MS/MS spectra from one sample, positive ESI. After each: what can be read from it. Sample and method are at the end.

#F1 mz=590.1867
strong (>30%): 91.0541 [C7H7+] 119.0490 [C8H7O+] 147.0439 [C9H7O2+] 162.0546 [C9H8NO2+] 175.0388 [C10H7O3+] 207.0649 [C11H11O4+]
medium (5-30%): 70.0652 [C4H8N+] 145.0284 [C9H5O2+] 157.0395 177.0546 [C10H9O3+] 222.0755 [C11H12NO4+]
weak (<5%): 72.0807 81.0334 [C5H5O+] 179.0697 [C10H11O3+]
Annotation: Tentative composition C28H32NO13+. (p = 0.79). Energy setting: 27.5.

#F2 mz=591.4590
strong (>30%): 195.0988 [C9H16NaO3+] 335.2185 [C18H32NaO4+] 591.4589 [C34H64NaO6+ (precursor)]
weak (<5%): 67.0542 92.1092 335.2565 [C21H35O3+]
Annotation: Tentative composition C34H64NaO6+. (p = 0.68). Energy setting: 27.5.
Possible structures for C34H64O6 [M+Na]+ (probability): 0.13 4,7-di(nonanoyloxy)heptyl nonanoate, CCCCCCCCC(=O)OCCCC(CCCOC(=O)CCCCCCCC)OC(=O)CCCCCCCC; 0.87 none of these

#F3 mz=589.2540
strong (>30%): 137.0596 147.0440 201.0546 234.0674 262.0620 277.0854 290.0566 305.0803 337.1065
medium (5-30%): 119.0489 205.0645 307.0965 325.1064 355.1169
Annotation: Formula candidates: C33H37N2O8+ (100% of fragment height). Low-mass fragments fit 137.0596 C8H9O2+. Energy setting: 27.5.

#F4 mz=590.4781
strong (>30%): 55.0544 [C4H7+] 67.0543 [C5H7+] 69.0699 [C5H9+] 79.0541 [C6H7+] 81.0697 [C6H9+] 91.0540 [C7H7+] 93.0698 [C7H9+] 95.0852 [C7H11+] 105.0699 [C8H9+] 107.0489 [C7H7O+] 119.0854 [C9H11+] 135.0803 [C9H11O+] 275.1994 [C18H27O2+] 293.2104 [C18H29O3+]
Annotation: Tentative composition C36H64NO5+. (p = 0.58). Energy setting: 27.5.

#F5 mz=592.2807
strong (>30%): 85.0283 [C4H5O2+]
medium (5-30%): 61.0286 [C2H5O2+] 69.0335 [C4H5O+] 81.0333 [C5H5O+] 97.0283 [C5H5O2+] 109.0283 [C6H5O2+] 127.0388 [C6H7O3+] 145.0493 [C6H9O4+] 163.0599 [C6H11O5+]
weak (<5%): 57.0337 [C3H5O+] 73.0283 91.0386 [C3H7O3+] 99.0438 [C5H7O2+] 150.0549 [C8H8NO2+]
Annotation: Likely formula C23H42O16 ([M+NH4]+, ion C23H46NO16+). (p = 0.87). Energy setting: 27.5.

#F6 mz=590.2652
strong (>30%): 69.0335 [C4H5O+] 81.0333 [C5H5O+] 85.0282 [C4H5O2+] 97.0282 [C5H5O2+] 109.0283 [C6H5O2+] 127.0387 [C6H7O3+] 375.0909
medium (5-30%): 70.0652 87.0075 [C3H3O3+] 99.0438 [C5H7O2+] 145.0493 [C6H9O4+] 146.0601 177.0541 [C10H9O3+] 357.0806
Annotation: Tentative composition C23H44NO16+. (p = 0.79). Energy setting: 27.5.

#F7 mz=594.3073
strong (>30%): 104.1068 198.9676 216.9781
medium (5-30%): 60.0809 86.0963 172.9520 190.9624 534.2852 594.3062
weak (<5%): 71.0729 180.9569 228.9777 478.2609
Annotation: Formula candidates: C29H49NNaO8S+ (86% of fragment height). Low-mass fragments fit 104.1068 C5H14NO+, 86.0963 C5H12N+, 60.0809 C3H10N+. Energy setting: 27.5.

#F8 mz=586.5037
strong (>30%): 55.0545 [C4H7+] 67.0543 [C5H7+] 71.0855 [C5H11+] 79.0540 [C6H7+] 81.0697 [C6H9+] 83.0854 [C6H11+] 93.0697 [C7H9+] 95.0854 [C7H11+] 97.1011 [C7H13+] 107.0853 [C8H11+] 125.0961 [C8H13O+] 151.1116 [C10H15O+] 189.1121 [C9H17O4+] 277.2157 [C18H29O2+]
Annotation: Tentative composition C34H68NO6+. This spectrum alone may not be enough to confirm it. (p = 0.66). Energy setting: 27.5.

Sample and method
Organism listed for the study: Zea mays
Mass spectrometer: Q Exactive
Title: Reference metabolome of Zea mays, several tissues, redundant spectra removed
